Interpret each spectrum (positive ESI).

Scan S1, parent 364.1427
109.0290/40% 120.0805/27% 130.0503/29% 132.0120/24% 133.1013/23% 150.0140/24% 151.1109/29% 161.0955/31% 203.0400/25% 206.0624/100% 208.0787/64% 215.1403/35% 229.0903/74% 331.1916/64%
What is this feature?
Likely formula C15H25NO7S ([M+H]+, ion C15H26NO7S+). A better scan would help confirm this. Estimated probability 0.84. Observed at 2.0 min.
Ranked candidates for C15H25NO7S [M+H]+: NC(CSC(CC(=O)CCCCCCCC(=O)O)C(=O)O)C(=O)O (in silico) (0.10); NC(CSC(CC(=O)O)C(=O)CCCCCCCC(=O)O)C(=O)O (in silico) (0.03); something else (0.87)

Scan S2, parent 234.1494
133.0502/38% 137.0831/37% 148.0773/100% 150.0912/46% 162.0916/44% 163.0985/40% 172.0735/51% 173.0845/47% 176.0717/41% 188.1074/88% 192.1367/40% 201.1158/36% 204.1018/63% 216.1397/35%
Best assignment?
Losses from the precursor: H2O to 216.1397, C2H6O to 188.1074. Assigned ions: 204.1018 C12H14NO2+, 188.1074 C12H14NO+, 162.0916 C10H12NO+, 150.0912 C9H12NO+. Composition C14H20NO2+; not identified further. Estimated probability 0.99. Observed at 2.0 min.

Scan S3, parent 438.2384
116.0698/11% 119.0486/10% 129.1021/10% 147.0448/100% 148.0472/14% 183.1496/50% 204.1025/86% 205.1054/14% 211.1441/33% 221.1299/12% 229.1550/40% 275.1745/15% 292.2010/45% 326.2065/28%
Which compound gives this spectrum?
Likely Dicoumaroyl Spermidine, O=C(C=Cc1ccc(O)cc1)NCCCCNCCCNC(=O)C=Cc1ccc(O)cc1 or a close isomer (C25H31N3O4, [M+H]+). Estimated probability 0.79. Observed at 2.0 min.
Ranked candidates for C25H31N3O4 [M+H]+: Dicoumaroyl Spermidine, O=C(C=Cc1ccc(O)cc1)NCCCCNCCCNC(=O)C=Cc1ccc(O)cc1 (0.41); O=C1CC(c2ccc(O)cc2)NCCCN(C(=O)C=Cc2ccc(O)cc2)CCCCN1 (0.21); something else (0.38)

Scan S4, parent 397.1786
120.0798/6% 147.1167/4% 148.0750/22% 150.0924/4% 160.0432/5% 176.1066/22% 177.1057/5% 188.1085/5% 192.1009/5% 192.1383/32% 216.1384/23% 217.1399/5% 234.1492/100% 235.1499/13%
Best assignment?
Tentative composition C19H29N2O5S+. Estimated probability 0.56. Observed at 2.0 min.

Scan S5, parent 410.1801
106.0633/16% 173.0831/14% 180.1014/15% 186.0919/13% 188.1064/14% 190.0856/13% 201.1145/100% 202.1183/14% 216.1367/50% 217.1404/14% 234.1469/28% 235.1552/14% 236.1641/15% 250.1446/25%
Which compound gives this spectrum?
Losses from the precursor: C6H8O6 to 234.1469. Tentative composition C20H28NO8+. A better scan would help confirm this. Estimated probability 0.71. Observed at 2.0 min.

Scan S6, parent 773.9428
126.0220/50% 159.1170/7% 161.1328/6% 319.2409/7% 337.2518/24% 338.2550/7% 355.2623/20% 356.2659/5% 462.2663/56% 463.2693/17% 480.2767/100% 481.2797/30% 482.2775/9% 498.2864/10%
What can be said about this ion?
Low-mass fragments fit 161.1328 C12H17+, 159.1170 C12H15+. Observed at 2.1 min.

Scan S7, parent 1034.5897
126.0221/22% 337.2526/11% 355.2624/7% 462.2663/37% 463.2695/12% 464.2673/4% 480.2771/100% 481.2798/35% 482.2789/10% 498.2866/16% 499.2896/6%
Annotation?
Likely formula C23H44N2O8S ([2M+NH4]+, ion C46H92N5O16S2+). This ion alone may not settle the call. Estimated probability 0.72. Observed at 2.2 min.

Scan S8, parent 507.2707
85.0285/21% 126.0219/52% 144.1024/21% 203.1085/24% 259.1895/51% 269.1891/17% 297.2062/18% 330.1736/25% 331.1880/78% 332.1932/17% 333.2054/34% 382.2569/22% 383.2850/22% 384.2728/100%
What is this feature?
Tentative composition C23H43N2O8S+. A better scan would help confirm this. Estimated probability 0.68. Observed at 2.2 min.

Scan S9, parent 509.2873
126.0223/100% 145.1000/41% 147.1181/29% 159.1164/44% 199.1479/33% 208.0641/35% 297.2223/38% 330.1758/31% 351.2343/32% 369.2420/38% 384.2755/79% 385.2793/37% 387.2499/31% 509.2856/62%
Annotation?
Likely formula C23H44N2O8S ([M+H]+, ion C23H45N2O8S+). Likely class: Fatty Acyls. A better scan would help confirm this. Estimated probability 0.89. Observed at 2.2 min.
Ranked candidates for C23H44N2O8S [M+H]+: C[N+](C)(C)CC(CC(=O)[O-])OC(=O)CCCCCCCCCCCCC(=O)NCCS(=O)(=O)O (in silico) (0.18); something else (0.82)

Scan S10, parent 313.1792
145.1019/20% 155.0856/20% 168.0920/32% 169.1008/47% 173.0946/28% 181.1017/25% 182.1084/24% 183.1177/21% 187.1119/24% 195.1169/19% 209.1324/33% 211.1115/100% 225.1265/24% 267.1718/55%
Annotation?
Likely formula C20H24O3 ([M+H]+, ion C20H25O3+). Estimated probability 0.84. Observed at 2.3 min.
Ranked candidates for C20H24O3 [M+H]+: CCc1c(C)ccc2c1C(=O)CC1C3(C)CCCC21COC3=O (0.26); C=C(C)c1ccc2c(c1)C(=O)CC1C(C)(C(=O)O)CCCC21C (in silico) (0.08); CCc1c(C)ccc2c1C(=O)CC1C3(C)CCCC21OCC3=O (0.04); something else (0.62)

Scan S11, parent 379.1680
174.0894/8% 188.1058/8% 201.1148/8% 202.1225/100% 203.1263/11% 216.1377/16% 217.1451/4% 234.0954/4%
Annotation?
Likely formula C19H26N2O4S ([M+H]+, ion C19H27N2O4S+). A better scan would help confirm this. Estimated probability 0.73. Observed at 2.3 min.

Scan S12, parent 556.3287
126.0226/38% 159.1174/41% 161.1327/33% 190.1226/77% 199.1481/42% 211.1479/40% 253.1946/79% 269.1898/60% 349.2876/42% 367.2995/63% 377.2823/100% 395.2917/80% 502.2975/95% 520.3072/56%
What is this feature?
Losses from the precursor: 2 H2O to 520.3072, 3 H2O to 502.2975. Likely formula C29H49NO7S ([M+H]+, ion C29H50NO7S+). Likely class: Steroids and steroid derivatives. Estimated probability 0.85. Observed at 2.3 min.
Ranked candidates for C29H49NO7S [M+H]+: CC(=CCCC(C)C1CCC2C3C(O)C(O)C4CC(O)CCC4(C)C3CCC12C)C(=O)NCCS(=O)(=O)O (in silico) (0.07); CC(CCCC(C)C1CCC2C3C(=O)CC4CC(O)CCC4(C)C3CC(O)C12C)C(=O)NCCS(=O)(=O)O (in silico) (0.03); something else (0.90)

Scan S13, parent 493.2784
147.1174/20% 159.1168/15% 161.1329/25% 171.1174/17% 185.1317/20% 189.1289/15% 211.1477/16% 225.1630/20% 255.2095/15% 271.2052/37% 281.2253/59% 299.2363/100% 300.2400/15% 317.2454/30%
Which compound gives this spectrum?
Losses from the precursor: C6H8O6 to 317.2454. Assigned ions: 299.2363 C21H31O+, 281.2253 C21H29+. Tentative composition C27H41O8+. Likely class: Steroids and steroid derivatives. Estimated probability 0.73. Observed at 2.4 min.
Ranked candidates: CC(=O)C1CCC2C3CC=C4CC(OC5OC(C(=O)O)C(O)C(O)C5O)CCC4(C)C3CCC12C as [M+H]+ (in silico) (0.09); 17alpha-hydroxypregnanolone glucuronide, CC(=O)C1(O)CCC2C3CCC4CC(OC5OC(C(=O)O)C(O)C(O)C5O)CCC4(C)C3CCC21C as [M+H-H2O]+ (0.03); something else (0.88)

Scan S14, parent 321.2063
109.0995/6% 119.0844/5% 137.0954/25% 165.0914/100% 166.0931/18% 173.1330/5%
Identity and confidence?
Tentatively 5'-Carboxy-alpha-chromanol, Cc1c(C)c2c(c(C)c1O)CCC(C)(CCCC(C)C(=O)O)O2 (C19H28O4, [M+H]+). A better scan would help confirm this. Estimated probability 0.62. Observed at 2.4 min.
Ranked candidates for C19H28O4 [M+H]+: 5'-Carboxy-alpha-chromanol, Cc1c(C)c2c(c(C)c1O)CCC(C)(CCCC(C)C(=O)O)O2 (0.62); Cc1c(C)c2c(c(C)c1O)CCC(C)(CCC(=O)OC(C)C)O2 (0.06); something else (0.32)

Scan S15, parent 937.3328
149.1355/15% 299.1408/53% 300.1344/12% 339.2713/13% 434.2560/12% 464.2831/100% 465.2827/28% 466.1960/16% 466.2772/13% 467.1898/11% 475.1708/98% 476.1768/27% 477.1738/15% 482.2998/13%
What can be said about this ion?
Peaks explained: 434.2560 C24H36NO6+, 339.2713 C24H35O+, 300.1344 C16H18N3O3+, 299.1408 C17H19N2O3+. Tentatively Bilirubin diglucuronide, C=CC1=C(C)C(=Cc2[nH]c(Cc3[nH]c(C=C4NC(=O)C(C)=C4C=C)c(C)c3CCC(=O)OC3OC(C(=O)O)C(O)C(O)C3O)c(CCC(=O)OC3OC(C(=O)O)C(O)C(O)C3O)c2C)NC1=O or a related isomer (C45H52N4O18, [M+H]+). Likely class: Tetrapyrroles and derivatives. Estimated probability 0.50. Observed at 2.4 min.
Ranked candidates for C45H52N4O18 [M+H]+: Bilirubin diglucuronide, C=CC1=C(C)C(=Cc2[nH]c(Cc3[nH]c(C=C4NC(=O)C(C)=C4C=C)c(C)c3CCC(=O)OC3OC(C(=O)O)C(O)C(O)C3O)c(CCC(=O)OC3OC(C(=O)O)C(O)C(O)C3O)c2C)NC1=O (0.34); something else (0.66)

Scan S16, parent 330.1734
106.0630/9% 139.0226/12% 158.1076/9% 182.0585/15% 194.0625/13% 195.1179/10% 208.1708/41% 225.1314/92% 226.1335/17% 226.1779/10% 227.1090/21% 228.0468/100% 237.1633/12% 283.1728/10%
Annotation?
Tentative composition C16H28NO4S+. Estimated probability 0.54. Observed at 2.4 min.

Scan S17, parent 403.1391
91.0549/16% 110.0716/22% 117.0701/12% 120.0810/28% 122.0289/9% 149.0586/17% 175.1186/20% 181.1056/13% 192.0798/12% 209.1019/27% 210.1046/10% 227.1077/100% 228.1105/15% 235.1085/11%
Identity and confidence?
Losses from the precursor: C6H8O6 to 227.1077. Low-mass fragments fit 120.0810 C8H10N+, 117.0701 C9H9+, 91.0549 C7H7+. Observed at 2.4 min.

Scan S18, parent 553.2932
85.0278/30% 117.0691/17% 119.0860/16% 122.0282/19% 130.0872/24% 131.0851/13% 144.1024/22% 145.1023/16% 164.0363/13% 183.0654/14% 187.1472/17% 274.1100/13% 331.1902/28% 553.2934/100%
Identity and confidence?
Low-mass fragments fit 145.1023 C11H13+, 130.0872 C6H12NO2+, 119.0860 C9H11+. Observed at 2.5 min.

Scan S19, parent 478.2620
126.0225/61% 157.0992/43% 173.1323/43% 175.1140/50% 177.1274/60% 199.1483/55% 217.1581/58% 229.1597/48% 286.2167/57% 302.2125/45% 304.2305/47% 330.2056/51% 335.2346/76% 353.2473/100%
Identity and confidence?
Likely formula C26H39NO5S ([M+H]+, ion C26H40NO5S+). Likely class: Steroids and steroid derivatives. Estimated probability 0.85. Observed at 2.6 min.
Ranked candidates: CC(CCC(=O)NCCS(=O)(=O)O)C1CCC2C3C=CC4=CC(=O)CCC4(C)C3CCC12C as [M+H]+ (in silico) (0.17); CC(CCC(=O)NCCS(=O)(=O)O)C1CCC2C3C(O)CC4=CC(=O)CCC4(C)C3CCC12C as [M+H-H2O]+ (0.06); something else (0.77)

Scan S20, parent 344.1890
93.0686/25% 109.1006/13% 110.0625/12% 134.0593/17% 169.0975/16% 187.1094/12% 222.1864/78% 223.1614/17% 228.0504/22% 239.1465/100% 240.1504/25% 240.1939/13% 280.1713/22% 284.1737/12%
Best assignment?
Tentative composition C17H30NO4S+. Estimated probability 0.72. Observed at 2.6 min.

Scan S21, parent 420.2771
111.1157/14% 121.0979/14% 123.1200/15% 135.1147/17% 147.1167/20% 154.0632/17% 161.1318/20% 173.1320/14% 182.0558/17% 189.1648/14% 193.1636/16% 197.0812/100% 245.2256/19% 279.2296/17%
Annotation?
Low-mass fragments fit 147.1167 C11H15+. Observed at 2.6 min.

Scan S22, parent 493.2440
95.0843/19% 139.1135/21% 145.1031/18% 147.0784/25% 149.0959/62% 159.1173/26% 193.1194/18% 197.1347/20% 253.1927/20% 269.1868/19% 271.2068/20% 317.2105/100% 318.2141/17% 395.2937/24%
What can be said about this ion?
Losses from the precursor: C6H8O6 to 317.2105. Tentative composition C26H37O9+. Estimated probability 0.79. Observed at 2.6 min.
Ranked candidates for C26H36O9 [M+H]+: 5,6-Epoxy-retinoyl-glucuronide, CC(C=CC12OC1(C)CCCC2(C)C)=CC=CC(C)=CC(=O)OC1OC(C(=O)O)C(O)C(O)C1O (0.15); something else (0.85)

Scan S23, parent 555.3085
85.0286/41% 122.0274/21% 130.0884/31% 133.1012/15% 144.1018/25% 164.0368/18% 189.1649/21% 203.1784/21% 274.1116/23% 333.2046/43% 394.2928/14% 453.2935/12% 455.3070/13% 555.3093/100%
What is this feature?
Tentative composition C28H47N2O7S+. A better scan would help confirm this. Estimated probability 0.77. Observed at 2.6 min.

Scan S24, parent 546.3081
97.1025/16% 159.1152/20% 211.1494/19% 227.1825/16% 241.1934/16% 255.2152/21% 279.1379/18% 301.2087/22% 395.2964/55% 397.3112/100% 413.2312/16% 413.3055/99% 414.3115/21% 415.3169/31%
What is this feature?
Tentative composition C27H48NO8S+. This ion alone may not settle the call. Estimated probability 0.89. Observed at 2.6 min.

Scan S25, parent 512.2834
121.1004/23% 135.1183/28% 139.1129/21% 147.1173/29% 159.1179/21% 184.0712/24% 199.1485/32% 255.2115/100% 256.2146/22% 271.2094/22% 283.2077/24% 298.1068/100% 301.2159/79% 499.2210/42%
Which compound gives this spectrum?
Tentative composition C26H42NO9+. A better scan would help confirm this. Estimated probability 0.80. Observed at 2.7 min.

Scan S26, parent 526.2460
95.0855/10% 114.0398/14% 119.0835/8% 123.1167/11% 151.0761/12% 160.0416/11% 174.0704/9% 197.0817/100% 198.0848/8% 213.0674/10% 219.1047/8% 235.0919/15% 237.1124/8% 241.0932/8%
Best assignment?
Low-mass fragments fit 123.1167 C9H15+, 95.0855 C7H11+. Observed at 2.8 min.

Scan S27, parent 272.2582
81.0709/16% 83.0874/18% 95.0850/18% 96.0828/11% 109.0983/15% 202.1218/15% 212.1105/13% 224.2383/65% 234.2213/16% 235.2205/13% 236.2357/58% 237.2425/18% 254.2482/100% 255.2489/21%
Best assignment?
Losses from the precursor: H2O to 254.2482. Composition C16H34NO2+; not identified further. Observed at 2.8 min.

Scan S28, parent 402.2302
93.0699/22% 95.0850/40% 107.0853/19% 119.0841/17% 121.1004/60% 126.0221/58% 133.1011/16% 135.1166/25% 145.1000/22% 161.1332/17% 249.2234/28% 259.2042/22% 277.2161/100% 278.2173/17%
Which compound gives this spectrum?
A weak lead: FA 18:3;O amide of taurine, C20H35NO5S, [M+H]+. Estimated probability 0.60. Observed at 2.8 min.

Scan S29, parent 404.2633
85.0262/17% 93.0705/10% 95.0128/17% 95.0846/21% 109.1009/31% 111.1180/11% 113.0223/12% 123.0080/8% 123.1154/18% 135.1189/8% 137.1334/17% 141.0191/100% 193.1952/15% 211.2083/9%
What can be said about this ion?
Likely formula C20H34O7 ([M+NH4]+, ion C20H38NO7+). A better scan would help confirm this. Estimated probability 0.73. Observed at 2.9 min.
Ranked candidates for C20H34O7 [M+NH4]+: CCCCCCCCCCCCCC(=O)OCC(O)C1OC(=O)C(O)=C1O (0.29); CCCCCCCCCCCCOC1=C(O)C(C(O)COC(C)=O)OC1=O (0.04); something else (0.67)

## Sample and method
Source: Mus musculus
MS platform: impact
Material: feces
Genotype: ApoE knockout
Project: ApoE-Knockout Mice Hypoxia Antibiotics
